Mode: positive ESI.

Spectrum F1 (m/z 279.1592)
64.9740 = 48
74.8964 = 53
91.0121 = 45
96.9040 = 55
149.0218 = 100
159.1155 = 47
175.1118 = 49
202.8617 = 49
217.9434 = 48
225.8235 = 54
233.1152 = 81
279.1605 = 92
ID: C16H23O4+; most likely C16H22O4 as [M+H]+. No structure assigned. Retention time: 0.1 min.

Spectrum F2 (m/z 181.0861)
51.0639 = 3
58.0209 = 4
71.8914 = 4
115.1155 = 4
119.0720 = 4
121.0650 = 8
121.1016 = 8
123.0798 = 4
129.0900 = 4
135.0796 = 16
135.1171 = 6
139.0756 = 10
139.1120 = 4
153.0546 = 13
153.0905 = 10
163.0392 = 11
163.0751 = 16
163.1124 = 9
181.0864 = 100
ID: Assigned ions: 163.0751 C10H11O2+, 153.0546 C8H9O3+, 139.0756 C8H11O2+, 135.0796 C9H11O+. C10H13O3+; most likely C10H12O3 as [M+H]+. No structure assigned. (p = 0.77). Retention time: 0.4 min.
Structure candidates for C10H12O3 [M+H]+, most likely first: Anisyl acetate, COc1ccc(COC(C)=O)cc1, p=21%; COc1ccc(CCC(=O)O)cc1, p=3%; none of these, p=76%

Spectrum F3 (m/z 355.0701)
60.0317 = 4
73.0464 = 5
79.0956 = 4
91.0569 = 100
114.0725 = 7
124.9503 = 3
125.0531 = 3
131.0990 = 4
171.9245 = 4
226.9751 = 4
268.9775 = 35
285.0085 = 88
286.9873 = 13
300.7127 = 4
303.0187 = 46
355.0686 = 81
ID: Reads as siloxane background ion. A better scan would help confirm this. (p = 0.93). Retention time: 0.4 min.

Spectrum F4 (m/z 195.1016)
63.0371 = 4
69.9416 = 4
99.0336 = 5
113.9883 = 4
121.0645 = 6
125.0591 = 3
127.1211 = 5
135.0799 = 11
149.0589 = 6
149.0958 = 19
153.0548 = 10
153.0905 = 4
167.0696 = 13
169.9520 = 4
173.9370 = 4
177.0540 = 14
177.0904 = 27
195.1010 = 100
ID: C11H15O3+; most likely C11H14O3 as [M+H]+. No structure assigned. (p = 0.85). Retention time: 0.5 min.

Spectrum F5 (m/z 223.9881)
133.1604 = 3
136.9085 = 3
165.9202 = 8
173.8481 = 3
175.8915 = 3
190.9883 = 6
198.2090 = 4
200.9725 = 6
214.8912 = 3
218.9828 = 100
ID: Reads as metal adduct ion. (p = 0.58). Retention time: 0.6 min.

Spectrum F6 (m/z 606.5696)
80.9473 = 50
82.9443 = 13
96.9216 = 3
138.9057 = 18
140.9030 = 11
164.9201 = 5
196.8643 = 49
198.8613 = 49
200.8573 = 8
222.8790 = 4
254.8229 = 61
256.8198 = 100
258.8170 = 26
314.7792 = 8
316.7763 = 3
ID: Reads as inorganic or metal-containing ion. (p = 0.80). Retention time: 0.6 min.

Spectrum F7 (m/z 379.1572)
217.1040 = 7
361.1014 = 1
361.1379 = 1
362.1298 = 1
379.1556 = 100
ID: Tentative composition C14H28NaO10+. (p = 0.83). Retention time: 0.6 min.

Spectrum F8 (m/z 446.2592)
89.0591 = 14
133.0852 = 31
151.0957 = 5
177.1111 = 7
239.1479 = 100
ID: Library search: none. Formula candidates: C18H40NO11+ 0.66. If right, neutral C18H36O11, [M+NH4]+. Assuming C18H40NO11+: peaks explained: 239.1479 C10H23O6+, 177.1111 C8H17O4+, 151.0957 C6H15O4+, 133.0852 C6H13O3+, 89.0591 C4H9O2+. Retention time: 0.7 min.

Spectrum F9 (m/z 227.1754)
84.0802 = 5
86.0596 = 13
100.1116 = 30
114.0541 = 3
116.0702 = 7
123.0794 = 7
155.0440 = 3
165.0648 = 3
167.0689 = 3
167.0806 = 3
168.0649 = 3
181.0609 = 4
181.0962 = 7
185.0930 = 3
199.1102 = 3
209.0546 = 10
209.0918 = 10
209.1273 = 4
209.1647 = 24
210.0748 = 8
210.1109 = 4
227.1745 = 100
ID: Peaks explained: 209.1647 C12H21N2O+, 100.1116 C6H14N+. C12H23N2O2+; most likely C12H22N2O2 as [M+H]+. No structure assigned. (p = 0.72). Retention time: 0.8 min.

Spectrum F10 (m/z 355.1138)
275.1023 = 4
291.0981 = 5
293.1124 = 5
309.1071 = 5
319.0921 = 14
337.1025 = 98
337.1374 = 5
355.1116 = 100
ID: Assigned ions: 337.1025 C15H17N2O7+, 319.0921 C15H15N2O6+. C15H19N2O8+; most likely C15H18N2O8 as [M+H]+. No structure assigned. (p = 0.87). Retention time: 0.9 min.
Structure candidates for C15H18N2O8 [M+H]+, most likely first: O=C(O)CCCC(NC=CC1=CC(C(=O)O)=NC(C(=O)O)C1)C(=O)O (in silico), p=8%; Nc1c(CC(=O)O)c(N)c(CC(=O)O)c(CC(=O)O)c1CCC(=O)O, p=4%; Nc1c(CCC(=O)O)c(CC(=O)O)c(N)c(CC(=O)O)c1CC(=O)O, p=3%; none of these, p=85%

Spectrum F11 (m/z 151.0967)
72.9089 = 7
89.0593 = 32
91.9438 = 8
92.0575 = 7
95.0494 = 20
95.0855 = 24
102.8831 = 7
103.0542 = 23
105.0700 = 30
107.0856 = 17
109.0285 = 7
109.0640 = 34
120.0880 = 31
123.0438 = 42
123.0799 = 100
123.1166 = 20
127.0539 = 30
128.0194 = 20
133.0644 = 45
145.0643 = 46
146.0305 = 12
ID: Ion formula C6H15O4+; adduct and structure open. Retention time: 1.0 min.

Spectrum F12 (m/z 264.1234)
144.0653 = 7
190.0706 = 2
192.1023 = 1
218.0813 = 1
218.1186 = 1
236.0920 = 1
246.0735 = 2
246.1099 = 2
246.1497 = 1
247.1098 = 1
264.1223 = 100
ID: Tentative composition C14H18NO4+. A better scan would help confirm this. (p = 0.55). Retention time: 1.1 min.

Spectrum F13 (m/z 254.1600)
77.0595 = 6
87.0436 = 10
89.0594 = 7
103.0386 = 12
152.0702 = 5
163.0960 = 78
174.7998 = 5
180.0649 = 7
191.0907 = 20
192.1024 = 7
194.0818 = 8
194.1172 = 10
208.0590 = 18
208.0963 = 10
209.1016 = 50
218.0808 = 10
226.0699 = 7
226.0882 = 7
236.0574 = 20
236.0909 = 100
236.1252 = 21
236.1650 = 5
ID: Tentative composition C11H20N5O2+. A better scan would help confirm this. Retention time: 1.1 min.

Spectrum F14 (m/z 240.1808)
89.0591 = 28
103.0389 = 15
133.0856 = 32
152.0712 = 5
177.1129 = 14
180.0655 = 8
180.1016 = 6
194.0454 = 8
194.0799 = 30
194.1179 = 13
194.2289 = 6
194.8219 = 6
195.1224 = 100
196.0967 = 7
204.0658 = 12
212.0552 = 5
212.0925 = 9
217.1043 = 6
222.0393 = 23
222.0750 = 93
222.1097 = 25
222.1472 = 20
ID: [M+NH4]+ of C10H22O5; best candidate, uncertain: 3,6,9,12-Tetraoxatetradecan-1-ol, CCOCCOCCOCCOCCO. Retention time: 1.2 min.

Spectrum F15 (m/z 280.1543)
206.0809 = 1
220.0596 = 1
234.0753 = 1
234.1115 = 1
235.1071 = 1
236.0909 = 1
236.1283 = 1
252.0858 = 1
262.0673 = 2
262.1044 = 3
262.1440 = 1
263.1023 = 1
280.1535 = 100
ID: Tentative composition C15H22NO4+. Another ion of the same compound would help confirm this. Retention time: 1.2 min.

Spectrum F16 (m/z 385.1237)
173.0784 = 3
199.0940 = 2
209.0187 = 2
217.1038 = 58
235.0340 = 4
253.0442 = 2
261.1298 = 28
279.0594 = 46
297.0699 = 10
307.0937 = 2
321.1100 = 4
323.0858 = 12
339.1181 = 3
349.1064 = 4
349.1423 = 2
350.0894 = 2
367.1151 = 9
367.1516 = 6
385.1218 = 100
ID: Fragments: 279.0594 C8H17NaO7P+, 261.1298 C10H22NaO6+, 217.1038 C8H18NaO5+. Tentatively hexaethylene glycol monophosphate, O=P(O)(O)OCCOCCOCCOCCOCCOCCO or a related isomer (C12H27O10P, [M+Na]+). Likely class: Organic phosphoric acids and derivatives. (p = 0.51). Retention time: 1.4 min.
Structure candidates for C12H27O10P [M+Na]+, most likely first: hexaethylene glycol monophosphate, O=P(O)(O)OCCOCCOCCOCCOCCOCCO, p=34%; bis[2-[2-(2-hydroxyethoxy)ethoxy]ethyl] hydrogen phosphate, O=P(O)(OCCOCCOCCO)OCCOCCOCCO, p=19%; tris[2-(2-hydroxyethoxy)ethyl] phosphate, O=P(OCCOCCO)(OCCOCCO)OCCOCCO, p=7%; none of these, p=40%

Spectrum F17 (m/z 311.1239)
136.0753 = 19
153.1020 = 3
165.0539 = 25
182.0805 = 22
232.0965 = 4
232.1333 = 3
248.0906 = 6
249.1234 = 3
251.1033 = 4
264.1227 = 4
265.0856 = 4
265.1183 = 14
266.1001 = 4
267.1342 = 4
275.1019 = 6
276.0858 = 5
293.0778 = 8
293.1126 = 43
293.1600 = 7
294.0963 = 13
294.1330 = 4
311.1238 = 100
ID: Assigned ions: 294.0963 C14H16NO6+, 293.1126 C14H17N2O5+, 248.0906 C13H14NO4+, 182.0805 C9H12NO3+, 165.0539 C9H9O3+, 136.0753 C8H10NO+. Tentatively Glutamyltyrosine, NC(CCC(=O)NC(Cc1ccc(O)cc1)C(=O)O)C(=O)O or a related isomer (C14H18N2O6, [M+H]+). (p = 0.67). Retention time: 1.4 min.
Structure candidates for C14H18N2O6 [M+H]+, most likely first: NC(=O)CCC(NC(Cc1ccc(O)cc1)C(=O)O)C(=O)O, p=21%; Glutamyltyrosine, NC(CCC(=O)NC(Cc1ccc(O)cc1)C(=O)O)C(=O)O, p=15%; none of these, p=64%

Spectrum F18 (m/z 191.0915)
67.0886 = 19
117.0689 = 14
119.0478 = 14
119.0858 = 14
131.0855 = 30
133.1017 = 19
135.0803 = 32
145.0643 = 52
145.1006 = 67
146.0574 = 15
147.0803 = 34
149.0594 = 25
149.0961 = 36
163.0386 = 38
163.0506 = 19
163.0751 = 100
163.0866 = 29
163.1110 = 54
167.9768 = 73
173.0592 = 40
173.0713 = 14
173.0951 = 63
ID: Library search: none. Formula: undetermined. Small ions: 145.1006 C11H13+, 117.0689 C9H9+. Retention time: 1.5 min.

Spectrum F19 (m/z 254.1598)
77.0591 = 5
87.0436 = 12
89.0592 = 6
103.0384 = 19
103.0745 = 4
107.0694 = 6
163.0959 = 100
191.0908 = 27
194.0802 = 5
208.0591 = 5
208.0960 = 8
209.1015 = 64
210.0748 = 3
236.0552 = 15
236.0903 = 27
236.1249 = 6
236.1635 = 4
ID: C10H24NO6+; most likely C10H20O6 as [M+NH4]+. No structure assigned. A better scan would help confirm this. (p = 0.74). Retention time: 1.5 min.

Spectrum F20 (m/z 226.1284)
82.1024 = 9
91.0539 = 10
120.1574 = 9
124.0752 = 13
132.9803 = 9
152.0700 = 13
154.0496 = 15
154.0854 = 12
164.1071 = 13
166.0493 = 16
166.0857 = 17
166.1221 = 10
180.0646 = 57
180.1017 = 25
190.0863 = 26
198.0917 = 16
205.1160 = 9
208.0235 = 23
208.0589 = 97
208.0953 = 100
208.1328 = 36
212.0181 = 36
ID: Ion formula C8H20NO6+; adduct and structure open. Another ion of the same compound would help confirm this. Retention time: 1.6 min.

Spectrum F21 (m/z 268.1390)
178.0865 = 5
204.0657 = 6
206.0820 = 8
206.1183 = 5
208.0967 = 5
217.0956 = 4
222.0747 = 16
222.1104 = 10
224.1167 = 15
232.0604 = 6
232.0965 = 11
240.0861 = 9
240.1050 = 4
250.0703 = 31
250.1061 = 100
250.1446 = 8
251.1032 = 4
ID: Tentative composition C10H22NO7+. This spectrum alone may not be enough to confirm it. Retention time: 1.7 min.

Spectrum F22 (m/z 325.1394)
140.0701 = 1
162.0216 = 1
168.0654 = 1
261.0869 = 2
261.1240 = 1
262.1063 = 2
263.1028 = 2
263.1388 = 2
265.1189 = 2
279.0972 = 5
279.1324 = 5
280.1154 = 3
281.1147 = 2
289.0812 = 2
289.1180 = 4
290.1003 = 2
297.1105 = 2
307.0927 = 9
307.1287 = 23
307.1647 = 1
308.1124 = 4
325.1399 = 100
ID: Fragment formulas: 308.1124 C15H18NO6+, 307.1287 C15H19N2O5+, 290.1003 C15H16NO5+, 289.1180 C15H17N2O4+, 279.1324 C14H19N2O4+, 279.0972 C13H15N2O5+. C15H21N2O6+; most likely C15H20N2O6 as [M+H]+. No structure assigned. (p = 0.79). Retention time: 1.7 min.

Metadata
Source given for the study: environmental samples
Instrument: LTQ Orbitrap Elite
Material: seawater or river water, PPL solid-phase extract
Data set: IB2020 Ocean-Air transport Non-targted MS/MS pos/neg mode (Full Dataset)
